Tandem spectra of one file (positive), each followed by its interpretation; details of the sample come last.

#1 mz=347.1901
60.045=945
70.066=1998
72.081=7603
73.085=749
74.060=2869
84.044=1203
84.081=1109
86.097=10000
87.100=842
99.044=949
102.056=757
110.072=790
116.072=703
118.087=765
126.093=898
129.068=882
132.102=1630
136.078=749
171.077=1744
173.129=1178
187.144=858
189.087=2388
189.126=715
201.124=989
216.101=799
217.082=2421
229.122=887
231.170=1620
Likely formula C14H26N4O6 ([M+H]+, ion C14H27N4O6+). Confidence 0.88. It comes off at 73 s.
Peak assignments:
- 231.170 = C11H23N2O3+
- 217.082 = C8H13N2O5+
- 216.101 = C13H14NO2+
- 201.124 = C9H17N2O3+
- 189.087 = C7H13N2O4+
- 187.144 = C9H19N2O2+
- 173.129 = C8H17N2O2+
- 171.077 = C7H11N2O3+
- 132.102 = C6H14NO2+
- 102.056 = C4H8NO2+
- 99.044 = C5H7O2+
- 86.097 = C5H12N+
- 84.081 = C5H10N+
- 84.044 = C4H6NO+
- 74.060 = C3H8NO+
- 72.081 = C4H10N+
- 70.066 = C4H8N+
- 60.045 = C2H6NO+

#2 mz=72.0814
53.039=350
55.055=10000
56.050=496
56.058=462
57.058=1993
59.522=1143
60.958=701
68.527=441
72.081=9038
Likely formula C4H9N ([M+H]+, ion C4H10N+). Confidence 0.87. It comes off at 73 s.
Peak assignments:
- 72.081 = C4H10N+ (precursor)
- 56.050 = C3H6N+
- 55.055 = C4H7+

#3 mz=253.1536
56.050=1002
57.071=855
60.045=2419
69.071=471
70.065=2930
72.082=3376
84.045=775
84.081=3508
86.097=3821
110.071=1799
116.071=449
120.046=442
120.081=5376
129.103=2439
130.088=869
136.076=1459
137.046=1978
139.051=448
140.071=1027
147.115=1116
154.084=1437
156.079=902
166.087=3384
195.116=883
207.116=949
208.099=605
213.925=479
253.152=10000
Ion formula probably C11H22N2NaO3+. Likely class: Carboxylic acids and derivatives. Confidence 0.72. It comes off at 73 s.
Peak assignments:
- 253.152 = C11H22N2NaO3+ (precursor)
- 166.087 = C9H12NO2+
- 154.084 = C6H13NNaO2+
- 140.071 = C7H10NO2+
- 136.076 = C8H10NO+
- 129.103 = C6H13N2O+
- 120.081 = C8H10N+
- 116.071 = C5H10NO2+
- 86.097 = C5H12N+
- 84.081 = C5H10N+
- 84.045 = C4H6NO+
- 72.082 = C4H10N+
- 70.065 = C4H8N+
- 69.071 = C5H9+
- 60.045 = C2H6NO+
- 57.071 = C4H9+
- 56.050 = C3H6N+

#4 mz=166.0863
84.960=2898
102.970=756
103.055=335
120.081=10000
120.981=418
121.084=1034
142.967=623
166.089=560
[M+H]+ of C9H11NO2, probably Phenylalanine, NC(Cc1ccccc1)C(=O)O. Confidence 0.82. It comes off at 74 s.
Peak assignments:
- 120.081 = C8H10N+ phenylalanine immonium
Possible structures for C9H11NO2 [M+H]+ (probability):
- 0.82 Phenylalanine, NC(Cc1ccccc1)C(=O)O
- 0.18 not listed

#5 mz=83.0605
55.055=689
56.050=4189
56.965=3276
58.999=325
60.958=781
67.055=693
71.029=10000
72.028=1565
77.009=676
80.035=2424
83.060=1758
Ion formula probably C4H7N2+. This spectrum alone may not be enough to confirm it. Some main peaks are unassigned, so the spectrum may be mixed. It comes off at 74 s.

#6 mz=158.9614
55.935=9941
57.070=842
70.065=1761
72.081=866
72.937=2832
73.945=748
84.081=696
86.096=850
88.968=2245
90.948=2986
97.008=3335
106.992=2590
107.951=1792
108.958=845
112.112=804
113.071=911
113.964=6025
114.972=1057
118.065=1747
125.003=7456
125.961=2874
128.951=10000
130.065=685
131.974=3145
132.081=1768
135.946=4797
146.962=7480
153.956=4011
Reads as inorganic or metal-containing ion. Confidence 0.80. It comes off at 74 s.

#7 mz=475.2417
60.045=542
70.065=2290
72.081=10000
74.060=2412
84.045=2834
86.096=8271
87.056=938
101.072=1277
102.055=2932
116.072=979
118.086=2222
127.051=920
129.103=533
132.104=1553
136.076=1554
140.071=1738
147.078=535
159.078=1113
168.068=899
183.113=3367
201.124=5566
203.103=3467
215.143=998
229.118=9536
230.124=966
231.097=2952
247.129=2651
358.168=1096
Likely formula C20H34N4O9 ([M+H]+, ion C20H35N4O9+). This scan alone may not settle the call. Confidence 0.81. It comes off at 75 s.
Peak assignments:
- 247.129 = C10H19N2O5+
- 231.097 = C9H15N2O5+
- 229.118 = C10H17N2O4+
- 215.143 = C15H19O+
- 203.103 = C8H15N2O4+
- 201.124 = C9H17N2O3+
- 183.113 = C9H15N2O2+
- 159.078 = C9H9N3+•
- 140.071 = C7H10NO2+
- 136.076 = C8H10NO+
- 129.103 = C6H13N2O+
- 118.086 = C5H12NO2+
- 102.055 = C4H8NO2+
- 101.072 = C4H9N2O+
- 87.056 = C3H7N2O+
- 86.096 = C5H12N+
- 84.045 = C4H6NO+
- 74.060 = C3H8NO+
- 72.081 = C4H10N+
- 70.065 = C4H8N+
- 60.045 = C2H6NO+

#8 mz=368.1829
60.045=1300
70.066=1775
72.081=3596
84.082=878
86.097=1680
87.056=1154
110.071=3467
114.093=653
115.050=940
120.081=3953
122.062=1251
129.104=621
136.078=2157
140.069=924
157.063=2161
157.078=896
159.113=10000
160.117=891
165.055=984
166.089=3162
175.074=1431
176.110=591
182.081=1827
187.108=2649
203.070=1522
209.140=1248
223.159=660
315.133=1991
[M+H]+ of C17H25N3O6; a weak lead is Ser-Val-Tyr, CC(C)C(NC(=O)C(N)CO)C(=O)NC(Cc1ccc(O)cc1)C(=O)O or something close to it. Confidence 0.52. It comes off at 75 s.
Peak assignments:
- 315.133 = C17H19N2O4+
- 209.140 = C9H21O5+
- 203.070 = C12H11O3+
- 187.108 = C8H15N2O3+
- 182.081 = C9H12NO3+
- 175.074 = C9H9N3O+•
- 165.055 = C9H9O3+
- 159.113 = C7H15N2O2+
- 157.063 = C9H7N3+•
- 120.081 = C8H10N+
- 115.050 = C4H7N2O2+
- 110.071 = C5H8N3+
- 87.056 = C3H7N2O+
- 86.097 = C5H12N+
- 84.082 = C5H10N+
- 72.081 = C4H10N+
- 70.066 = C4H8N+
- 60.045 = C2H6NO+
Possible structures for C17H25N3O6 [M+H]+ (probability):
- 0.28 Ser-Val-Tyr, CC(C)C(NC(=O)C(N)CO)C(=O)NC(Cc1ccc(O)cc1)C(=O)O
- 0.05 Val-Ser-Tyr, CC(C)C(N)C(=O)NC(CO)C(=O)NC(Cc1ccc(O)cc1)C(=O)O
- 0.67 not listed

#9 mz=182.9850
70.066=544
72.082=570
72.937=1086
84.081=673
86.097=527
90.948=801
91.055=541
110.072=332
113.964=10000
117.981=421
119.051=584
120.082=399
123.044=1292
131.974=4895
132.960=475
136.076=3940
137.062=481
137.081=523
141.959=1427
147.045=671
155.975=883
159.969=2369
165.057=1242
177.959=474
Probably not a sample metabolite as such: iron adduct ion, FeC5H7N2O2+. Confidence 0.95. It comes off at 76 s.

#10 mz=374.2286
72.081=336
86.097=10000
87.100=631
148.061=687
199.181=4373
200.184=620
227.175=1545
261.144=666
Likely formula C17H31N3O6 ([M+H]+, ion C17H32N3O6+). Confidence 1.00. It comes off at 78 s.
Peak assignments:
- 261.144 = C11H21N2O5+
- 227.175 = C12H23N2O2+
- 199.181 = C11H23N2O+
- 148.061 = C5H10NO4+
- 86.097 = C5H12N+
Possible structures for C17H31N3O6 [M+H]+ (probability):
- 0.11 Leu-Leu-Glu, CC(C)CC(N)C(=O)NC(CC(C)C)C(=O)NC(CCC(=O)O)C(=O)O
- 0.06 Ile-Leu-Glu, CCC(C)C(N)C(=O)NC(CC(C)C)C(=O)NC(CCC(=O)O)C(=O)O
- 0.04 Ile-Ile-Glu, CCC(C)C(N)C(=O)NC(C(=O)NC(CCC(=O)O)C(=O)O)C(C)CC
- 0.79 not listed

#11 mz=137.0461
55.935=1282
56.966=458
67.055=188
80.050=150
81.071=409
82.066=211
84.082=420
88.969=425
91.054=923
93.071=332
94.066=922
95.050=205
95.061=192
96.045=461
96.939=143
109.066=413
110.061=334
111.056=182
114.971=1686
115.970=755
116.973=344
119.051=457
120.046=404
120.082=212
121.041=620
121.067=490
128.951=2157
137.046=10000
Likely formula C5H4N4O ([M+H]+, ion C5H5N4O+). It comes off at 78 s.

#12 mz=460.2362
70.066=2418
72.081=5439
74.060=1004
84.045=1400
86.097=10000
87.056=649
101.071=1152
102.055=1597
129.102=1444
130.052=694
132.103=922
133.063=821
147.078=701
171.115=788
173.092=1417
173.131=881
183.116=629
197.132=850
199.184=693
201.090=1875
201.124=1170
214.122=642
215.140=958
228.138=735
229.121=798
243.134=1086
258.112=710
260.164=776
Likely formula C19H33N5O8 ([M+H]+, ion C19H34N5O8+). Confidence 0.86. It comes off at 80 s.
Peak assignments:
- 260.164 = C16H22NO2+
- 243.134 = C11H19N2O4+
- 228.138 = C15H18NO+
- 215.140 = C10H19N2O3+
- 214.122 = C14H16NO+
- 201.124 = C9H17N2O3+
- 201.090 = C13H13O2+
- 197.132 = C15H17+
- 183.116 = C14H15+
- 173.092 = C7H13N2O3+
- 129.102 = C6H13N2O+
- 102.055 = C4H8NO2+
- 101.071 = C4H9N2O+
- 87.056 = C3H7N2O+
- 86.097 = C5H12N+
- 84.045 = C4H6NO+
- 74.060 = C3H8NO+
- 72.081 = C4H10N+
- 70.066 = C4H8N+

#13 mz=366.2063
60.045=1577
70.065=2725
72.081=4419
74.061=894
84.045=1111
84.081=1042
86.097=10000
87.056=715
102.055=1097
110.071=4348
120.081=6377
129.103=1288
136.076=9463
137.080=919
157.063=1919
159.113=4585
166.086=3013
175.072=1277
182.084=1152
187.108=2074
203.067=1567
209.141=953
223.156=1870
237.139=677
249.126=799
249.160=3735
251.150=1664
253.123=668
By mass alone: 120.081 C8H10N+, 102.055 C4H8NO2+, 87.056 C3H7N2O+, 86.097 C5H12N+, 84.081 C5H10N+, 84.045 C4H6NO+, 74.061 C3H8NO+, 72.081 C4H10N+, 70.065 C4H8N+, 60.045 C2H6NO+. No formula scored well. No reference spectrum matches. It comes off at 82 s.

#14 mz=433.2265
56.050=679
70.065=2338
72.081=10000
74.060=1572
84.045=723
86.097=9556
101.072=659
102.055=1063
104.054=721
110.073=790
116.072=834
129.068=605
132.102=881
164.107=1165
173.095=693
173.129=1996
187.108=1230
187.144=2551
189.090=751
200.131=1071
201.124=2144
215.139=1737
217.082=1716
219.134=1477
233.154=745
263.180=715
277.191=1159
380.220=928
Likely formula C18H32N4O8 ([M+H]+, ion C18H33N4O8+). Likely class: Polypeptides. Confidence 0.90. It comes off at 84 s.
Peak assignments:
- 277.191 = C16H25N2O2+
- 233.154 = C15H21O2+
- 219.134 = C9H19N2O4+
- 217.082 = C8H13N2O5+
- 215.139 = C10H19N2O3+
- 201.124 = C9H17N2O3+
- 200.131 = C13H16N2+•
- 187.144 = C9H19N2O2+
- 187.108 = C8H15N2O3+
- 173.129 = C8H17N2O2+
- 164.107 = C10H14NO+
- 132.102 = C6H14NO2+
- 102.055 = C4H8NO2+
- 101.072 = C4H9N2O+
- 86.097 = C5H12N+
- 84.045 = C4H6NO+
- 74.060 = C3H8NO+
- 72.081 = C4H10N+
- 70.065 = C4H8N+
- 56.050 = C3H6N+

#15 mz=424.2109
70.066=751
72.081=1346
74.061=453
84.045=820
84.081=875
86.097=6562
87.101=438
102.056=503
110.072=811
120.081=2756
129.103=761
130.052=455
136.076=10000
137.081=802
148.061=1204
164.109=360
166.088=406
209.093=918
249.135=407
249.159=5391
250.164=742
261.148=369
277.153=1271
[M+H]+ of C20H29N3O7; a weak lead is Tyr-Leu-Glu, CC(C)CC(NC(=O)C(N)Cc1ccc(O)cc1)C(=O)NC(CCC(=O)O)C(=O)O or something close to it. Likely class: Polypeptides. Confidence 0.52. It comes off at 84 s.
Peak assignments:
- 277.153 = C15H21N2O3+
- 249.159 = C14H21N2O2+
- 249.135 = C11H21O6+
- 209.093 = C10H13N2O3+
- 148.061 = C5H10NO4+
- 136.076 = C8H10NO+
- 129.103 = C6H13N2O+
- 120.081 = C8H10N+
- 110.072 = C5H8N3+
- 102.056 = C4H8NO2+
- 86.097 = C5H12N+
- 84.081 = C5H10N+
- 84.045 = C4H6NO+
- 74.061 = C3H8NO+
- 72.081 = C4H10N+
- 70.066 = C4H8N+
Possible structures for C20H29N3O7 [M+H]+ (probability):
- 0.10 Tyr-Leu-Glu, CC(C)CC(NC(=O)C(N)Cc1ccc(O)cc1)C(=O)NC(CCC(=O)O)C(=O)O
- 0.04 Leu-Tyr-Glu, CC(C)CC(N)C(=O)NC(Cc1ccc(O)cc1)C(=O)NC(CCC(=O)O)C(=O)O
- 0.04 Tyr-Ile-Glu, CCC(C)C(NC(=O)C(N)Cc1ccc(O)cc1)C(=O)NC(CCC(=O)O)C(=O)O
- 0.82 not listed

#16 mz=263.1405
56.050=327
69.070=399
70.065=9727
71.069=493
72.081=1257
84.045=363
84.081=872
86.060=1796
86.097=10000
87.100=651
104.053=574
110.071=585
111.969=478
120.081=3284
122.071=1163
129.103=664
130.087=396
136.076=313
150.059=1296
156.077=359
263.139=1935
[M+H]+ of C14H18N2O3; a weak lead is Prolylyphenylalanine, O=C(O)C(Cc1ccccc1)NC(=O)C1CCCN1 or something close to it. Likely class: Carboxylic acids and derivatives. Confidence 0.67. It comes off at 85 s.
Peak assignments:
- 263.139 = C14H19N2O3+ (precursor)
- 129.103 = C6H13N2O+
- 120.081 = C8H10N+
- 86.097 = C5H12N+
- 86.060 = C4H8NO+
- 84.081 = C5H10N+
- 72.081 = C4H10N+
- 70.065 = C4H8N+
Possible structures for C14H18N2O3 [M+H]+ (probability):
- 0.67 Prolylyphenylalanine, O=C(O)C(Cc1ccccc1)NC(=O)C1CCCN1
- 0.33 not listed

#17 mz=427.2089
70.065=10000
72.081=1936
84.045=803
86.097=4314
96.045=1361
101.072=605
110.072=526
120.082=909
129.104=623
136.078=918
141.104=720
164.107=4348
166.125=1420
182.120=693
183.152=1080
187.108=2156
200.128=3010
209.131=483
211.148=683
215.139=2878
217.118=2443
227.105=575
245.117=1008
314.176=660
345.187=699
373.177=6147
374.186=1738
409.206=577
Mass differences fit 3 H2O to 373.177. By mass alone: 101.072 C4H9N2O+, 86.097 C5H12N+, 84.045 C4H6NO+, 72.081 C4H10N+, 70.065 C4H8N+. No formula scored well. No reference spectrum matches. It comes off at 86 s.

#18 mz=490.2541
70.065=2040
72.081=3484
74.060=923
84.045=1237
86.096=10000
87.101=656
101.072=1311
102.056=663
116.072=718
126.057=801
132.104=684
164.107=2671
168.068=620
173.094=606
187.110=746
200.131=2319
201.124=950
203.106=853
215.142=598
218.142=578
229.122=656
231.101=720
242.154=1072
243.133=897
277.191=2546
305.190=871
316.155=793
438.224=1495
Ion formula probably C20H36N5O9+. Confidence 0.61. It comes off at 86 s.
Peak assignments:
- 316.155 = C18H22NO4+
- 277.191 = C16H25N2O2+
- 243.133 = C11H19N2O4+
- 242.154 = C16H20NO+
- 231.101 = C14H15O3+
- 229.122 = C15H17O2+
- 215.142 = C15H19O+
- 203.106 = C13H15O2+
- 201.124 = C9H17N2O3+
- 200.131 = C13H16N2+•
- 164.107 = C10H14NO+
- 102.056 = C4H8NO2+
- 101.072 = C4H9N2O+
- 86.096 = C5H12N+
- 84.045 = C4H6NO+
- 74.060 = C3H8NO+
- 72.081 = C4H10N+
- 70.065 = C4H8N+

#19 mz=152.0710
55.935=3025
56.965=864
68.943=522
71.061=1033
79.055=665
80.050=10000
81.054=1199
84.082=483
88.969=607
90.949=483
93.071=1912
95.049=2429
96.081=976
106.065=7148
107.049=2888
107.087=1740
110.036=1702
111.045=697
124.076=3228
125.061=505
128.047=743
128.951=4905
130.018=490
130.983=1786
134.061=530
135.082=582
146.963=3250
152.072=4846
Likely formula C8H9NO2 ([M+H]+, ion C8H10NO2+). Confidence 0.74. It comes off at 88 s.
Peak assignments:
- 152.072 = C8H10NO2+ (precursor)
- 125.061 = C7H9O2+
- 124.076 = C7H10NO+
- 111.045 = C6H7O2+
- 110.036 = C6H6O2+•
- 107.049 = C7H7O+
- 106.065 = C7H8N+
- 96.081 = C6H10N+
- 95.049 = C6H7O+
- 93.071 = C7H9+
- 80.050 = C5H6N+
- 79.055 = C6H7+

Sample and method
Sample origin: Mus musculus
Mass spectrometer: Q-Exactive
Preparation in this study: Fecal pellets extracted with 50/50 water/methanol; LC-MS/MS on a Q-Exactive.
Sample metadata: time: collection 7; setting: In chamber; medium: high-fat diet; latitude and longitude as deposited: 32.84 N, 117.26 W; treatment: intermittent hypoxia (IHH); genotype: LDLR knockout; dose: 4 weeks; extract: 50/50 water/methanol; cage: 9; material: feces
Project: Mouse Fecal Metabolites
Repository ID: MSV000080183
